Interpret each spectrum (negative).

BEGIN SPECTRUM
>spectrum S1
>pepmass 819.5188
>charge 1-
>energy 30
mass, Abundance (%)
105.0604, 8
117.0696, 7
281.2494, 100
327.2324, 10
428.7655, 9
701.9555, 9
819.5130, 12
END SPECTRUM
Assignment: Ion formula probably C46H76O10P-. Retention time: 792 s.
Annotated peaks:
  m/z 819.5130 precursor
  m/z 327.2324 C22H31O2-
  m/z 281.2494 C18H33O2-

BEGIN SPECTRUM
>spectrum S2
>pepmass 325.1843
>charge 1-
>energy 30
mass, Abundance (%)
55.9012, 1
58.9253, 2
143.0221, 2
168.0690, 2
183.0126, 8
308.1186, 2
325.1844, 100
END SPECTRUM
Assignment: Ion formula probably C18H29O3S-. Retention time: 786 s.
Possible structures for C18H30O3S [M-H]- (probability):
  2-dodecylbenzenesulfonic acid, CCCCCCCCCCCCc1ccccc1S(=O)(=O)O (28%)
  Dodecylbenzenesulfonic acid, CCCCCCCCCCCCc1ccc(S(=O)(=O)O)cc1 (5%)
  4-dodecan-3-ylbenzenesulfonic acid, CCCCCCCCCC(CC)c1ccc(S(=O)(=O)O)cc1 (5%)
  something else (62%)
Annotated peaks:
  m/z 325.1844 precursor
  m/z 183.0126 C8H7O3S-

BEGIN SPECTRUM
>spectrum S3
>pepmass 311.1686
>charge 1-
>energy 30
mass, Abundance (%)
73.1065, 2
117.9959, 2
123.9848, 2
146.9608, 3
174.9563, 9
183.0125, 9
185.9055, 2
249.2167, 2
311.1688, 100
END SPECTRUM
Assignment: Ion formula probably C17H27O3S-. This spectrum alone may not be enough to confirm it. Retention time: 844 s.

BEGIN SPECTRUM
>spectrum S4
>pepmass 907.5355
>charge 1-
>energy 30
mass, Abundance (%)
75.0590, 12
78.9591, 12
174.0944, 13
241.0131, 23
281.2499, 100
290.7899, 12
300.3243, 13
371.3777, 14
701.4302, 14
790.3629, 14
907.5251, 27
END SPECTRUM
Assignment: Ion formula probably C49H80O13P-. Retention time: 828 s.

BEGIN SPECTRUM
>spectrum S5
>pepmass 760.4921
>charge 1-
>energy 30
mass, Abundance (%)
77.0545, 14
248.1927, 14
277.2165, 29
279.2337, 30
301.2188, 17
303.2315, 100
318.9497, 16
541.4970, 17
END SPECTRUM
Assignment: The ion is C43H71NO8P-. Retention time: 848 s.

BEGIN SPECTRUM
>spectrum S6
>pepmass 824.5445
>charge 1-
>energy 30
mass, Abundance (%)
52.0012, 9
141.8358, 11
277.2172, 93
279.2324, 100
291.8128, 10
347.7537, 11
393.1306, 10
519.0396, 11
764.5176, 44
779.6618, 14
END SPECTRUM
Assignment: Likely formula C44H78NO8P ([M+HCOO]-, ion C45H79NO10P-). Likely class: Glycerophospholipids. A better scan would help confirm this. Retention time: 846 s.
Annotated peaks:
  m/z 393.1306 C16H26O9P-
  m/z 279.2324 C18H31O2-
  m/z 277.2172 C18H29O2-

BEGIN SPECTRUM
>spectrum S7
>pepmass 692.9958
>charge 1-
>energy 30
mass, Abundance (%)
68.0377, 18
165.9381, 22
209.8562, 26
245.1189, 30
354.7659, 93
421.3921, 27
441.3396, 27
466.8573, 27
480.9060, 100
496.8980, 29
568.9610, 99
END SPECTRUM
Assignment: Reads as inorganic or metal-containing ion. Retention time: 833 s.

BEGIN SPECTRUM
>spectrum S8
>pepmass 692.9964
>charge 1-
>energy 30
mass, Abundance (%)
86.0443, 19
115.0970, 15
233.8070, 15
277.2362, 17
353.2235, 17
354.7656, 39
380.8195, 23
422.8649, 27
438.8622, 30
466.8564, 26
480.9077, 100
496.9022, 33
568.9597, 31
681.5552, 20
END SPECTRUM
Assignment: Reads as inorganic or metal-containing ion. Retention time: 802 s.

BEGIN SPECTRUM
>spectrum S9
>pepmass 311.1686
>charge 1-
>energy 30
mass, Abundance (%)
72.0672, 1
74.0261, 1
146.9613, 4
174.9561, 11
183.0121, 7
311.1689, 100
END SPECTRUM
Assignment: The ion is C17H27O3S-. A better scan would help confirm this. Retention time: 823 s.

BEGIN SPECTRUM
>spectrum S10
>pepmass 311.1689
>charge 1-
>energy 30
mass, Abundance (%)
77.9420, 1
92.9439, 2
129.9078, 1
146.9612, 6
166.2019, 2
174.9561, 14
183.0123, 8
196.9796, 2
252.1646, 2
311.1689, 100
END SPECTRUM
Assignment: Ion formula probably C17H27O3S-. A better scan would help confirm this. Retention time: 803 s.

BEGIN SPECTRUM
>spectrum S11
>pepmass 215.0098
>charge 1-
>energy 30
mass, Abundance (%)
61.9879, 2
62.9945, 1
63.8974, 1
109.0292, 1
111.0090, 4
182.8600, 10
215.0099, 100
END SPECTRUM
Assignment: Reads as inorganic or metal-containing ion. Retention time: 830 s.

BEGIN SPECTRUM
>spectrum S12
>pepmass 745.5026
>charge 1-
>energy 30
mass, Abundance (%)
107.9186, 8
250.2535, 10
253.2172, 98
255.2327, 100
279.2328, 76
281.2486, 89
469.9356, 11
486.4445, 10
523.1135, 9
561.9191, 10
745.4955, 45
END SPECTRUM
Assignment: Ion formula probably C40H74O10P-. Retention time: 818 s.
Annotated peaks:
  m/z 745.4955 precursor
  m/z 281.2486 C18H33O2-
  m/z 279.2328 C18H31O2-
  m/z 255.2327 C16H31O2-
  m/z 253.2172 C16H29O2-

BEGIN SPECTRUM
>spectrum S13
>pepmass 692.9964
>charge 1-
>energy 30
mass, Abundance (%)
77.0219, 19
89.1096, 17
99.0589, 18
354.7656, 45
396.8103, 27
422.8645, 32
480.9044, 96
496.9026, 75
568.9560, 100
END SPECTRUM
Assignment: Reads as inorganic or metal-containing ion. Retention time: 792 s.

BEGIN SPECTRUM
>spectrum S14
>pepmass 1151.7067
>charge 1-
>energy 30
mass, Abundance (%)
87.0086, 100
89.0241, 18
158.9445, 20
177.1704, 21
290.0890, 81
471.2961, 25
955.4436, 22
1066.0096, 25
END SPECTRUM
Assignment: [M-H]- of C57H104N2O21; a weak lead is GM3 d18:1/16:0, CCCCCCCCCCCCCC=CC(O)C(COC1OC(CO)C(OC2OC(CO)C(O)C(OC3(C(=O)O)CC(O)C(NC(C)=O)C(C(O)C(O)CO)O3)C2O)C(O)C1O)NC(=O)CCCCCCCCCCCCCCC or something close to it. Likely class: Sphingolipids. Retention time: 790 s.
Possible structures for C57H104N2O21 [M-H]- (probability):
  GM3 d18:1/16:0, CCCCCCCCCCCCCC=CC(O)C(COC1OC(CO)C(OC2OC(CO)C(O)C(OC3(C(=O)O)CC(O)C(NC(C)=O)C(C(O)C(O)CO)O3)C2O)C(O)C1O)NC(=O)CCCCCCCCCCCCCCC (38%)
  GM3 d20:1/14:0, CCCCCCCCCCCCCCCC=CC(O)C(COC1OC(CO)C(OC2OC(CO)C(O)C(OC3(C(=O)O)CC(O)C(NC(C)=O)C(C(O)C(O)CO)O3)C2O)C(O)C1O)NC(=O)CCCCCCCCCCCCC (11%)
  GM3 d18:0/16:1, CCCCCCC=CCCCCCCCC(=O)NC(COC1OC(CO)C(OC2OC(CO)C(O)C(OC3(C(=O)O)CC(O)C(NC(C)=O)C(C(O)C(O)CO)O3)C2O)C(O)C1O)C(O)CCCCCCCCCCCCCCC (9%)
  GM3 d20:0/14:1, CCCCC=CCCCCCCCC(=O)NC(COC1OC(CO)C(OC2OC(CO)C(O)C(OC3(C(=O)O)CC(O)C(NC(C)=O)C(C(O)C(O)CO)O3)C2O)C(O)C1O)C(O)CCCCCCCCCCCCCCCCC (8%)
  something else (34%)
Annotated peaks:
  m/z 471.2961 C25H43O8-
  m/z 290.0890 C11H16NO8-
  m/z 89.0241 C3H5O3-
  m/z 87.0086 C3H3O3-

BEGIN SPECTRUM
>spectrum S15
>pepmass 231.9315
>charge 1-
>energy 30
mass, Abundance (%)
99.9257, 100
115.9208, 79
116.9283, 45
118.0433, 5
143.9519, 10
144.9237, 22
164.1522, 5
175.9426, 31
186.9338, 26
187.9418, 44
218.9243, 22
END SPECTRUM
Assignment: Reads as inorganic or metal-containing ion. Retention time: 832 s.

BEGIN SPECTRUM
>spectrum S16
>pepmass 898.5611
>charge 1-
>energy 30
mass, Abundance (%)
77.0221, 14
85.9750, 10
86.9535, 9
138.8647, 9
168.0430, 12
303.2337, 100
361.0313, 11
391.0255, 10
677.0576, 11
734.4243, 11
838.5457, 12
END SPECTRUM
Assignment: Probably PC 42:10, C50H80NO8P, as [M+HCOO]-. Retention time: 811 s.
Annotated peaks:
  m/z 303.2337 C20H31O2-
  m/z 168.0430 C4H11NO4P-

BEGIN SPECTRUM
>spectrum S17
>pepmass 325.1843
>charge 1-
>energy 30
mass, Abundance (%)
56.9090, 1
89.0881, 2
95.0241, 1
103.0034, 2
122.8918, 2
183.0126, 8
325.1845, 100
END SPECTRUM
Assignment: Ion formula probably C18H29O3S-. Retention time: 808 s.
Possible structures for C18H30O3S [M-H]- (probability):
  4-dodecan-3-ylbenzenesulfonic acid, CCCCCCCCCC(CC)c1ccc(S(=O)(=O)O)cc1 (11%)
  Dodecylbenzenesulfonic acid, CCCCCCCCCCCCc1ccc(S(=O)(=O)O)cc1 (4%)
  2-dodecylbenzenesulfonic acid, CCCCCCCCCCCCc1ccccc1S(=O)(=O)O (4%)
  something else (81%)
Annotated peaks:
  m/z 325.1845 precursor
  m/z 183.0126 C8H7O3S-

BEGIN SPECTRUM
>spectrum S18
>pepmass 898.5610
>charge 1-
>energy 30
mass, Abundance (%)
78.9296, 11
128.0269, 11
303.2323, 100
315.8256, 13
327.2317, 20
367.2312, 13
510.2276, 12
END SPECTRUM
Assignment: Probably PC 42:10, C50H80NO8P, as [M+HCOO]-. Retention time: 831 s.
Annotated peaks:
  m/z 510.2276 C25H37NO8P-
  m/z 367.2312 C27H29N-•
  m/z 303.2323 C20H31O2-

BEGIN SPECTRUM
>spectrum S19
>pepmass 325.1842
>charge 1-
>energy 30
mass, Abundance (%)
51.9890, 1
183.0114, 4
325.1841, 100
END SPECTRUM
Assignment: Likely formula C18H30O3S ([M-H]-, ion C18H29O3S-). Likely class: Benzene and substituted derivatives. A better scan would help confirm this. Retention time: 819 s.
Possible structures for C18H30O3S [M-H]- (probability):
  Dodecylbenzenesulfonic acid, CCCCCCCCCCCCc1ccc(S(=O)(=O)O)cc1 (25%)
  2-dodecylbenzenesulfonic acid, CCCCCCCCCCCCc1ccccc1S(=O)(=O)O (4%)
  4-dodecan-3-ylbenzenesulfonic acid, CCCCCCCCCC(CC)c1ccc(S(=O)(=O)O)cc1 (3%)
  something else (68%)
Annotated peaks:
  m/z 325.1841 precursor
  m/z 183.0114 C8H7O3S-

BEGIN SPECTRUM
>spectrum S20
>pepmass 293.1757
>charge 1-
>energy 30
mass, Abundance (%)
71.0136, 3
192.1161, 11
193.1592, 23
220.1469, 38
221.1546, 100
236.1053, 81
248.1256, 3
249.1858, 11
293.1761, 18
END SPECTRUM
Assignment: [M-H]- of C17H26O4; probably CC(C)(C)C1=CC(O)(CCC(=O)O)C=C(C(C)(C)C)C1=O or a near isomer. Likely class: Prenol lipids. Retention time: 844 s.
Possible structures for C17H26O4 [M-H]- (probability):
  CC(C)(C)C1=CC(O)(CCC(=O)O)C=C(C(C)(C)C)C1=O (44%)
  something else (56%)
Annotated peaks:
  m/z 293.1761 precursor
  m/z 249.1858 C16H25O2-
  m/z 236.1053 C13H16O4-•
  m/z 221.1546 C14H21O2-
  m/z 220.1469 C14H20O2-•
  m/z 193.1592 C13H21O-
  m/z 192.1161 C12H16O2-•

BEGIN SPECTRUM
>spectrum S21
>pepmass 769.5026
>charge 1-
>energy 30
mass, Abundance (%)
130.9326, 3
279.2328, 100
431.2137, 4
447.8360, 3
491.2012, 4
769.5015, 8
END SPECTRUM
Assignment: Ion formula probably C42H74O10P-. Retention time: 817 s.
Annotated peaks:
  m/z 769.5015 precursor
  m/z 279.2328 C18H31O2-

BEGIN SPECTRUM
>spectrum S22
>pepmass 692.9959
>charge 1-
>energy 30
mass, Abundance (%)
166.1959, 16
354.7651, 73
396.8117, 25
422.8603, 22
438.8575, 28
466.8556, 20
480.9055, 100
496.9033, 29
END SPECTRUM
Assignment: Reads as inorganic or metal-containing ion. Retention time: 822 s.

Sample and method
MS platform: Thermo Q Exactive Orbitrap
Method: negative mode
Run type: pooled QC
This injection: material: Heart; sample source: Heart; treatment: High Fat Diet; genotype: CHCHD10 S55L Het
Dataset: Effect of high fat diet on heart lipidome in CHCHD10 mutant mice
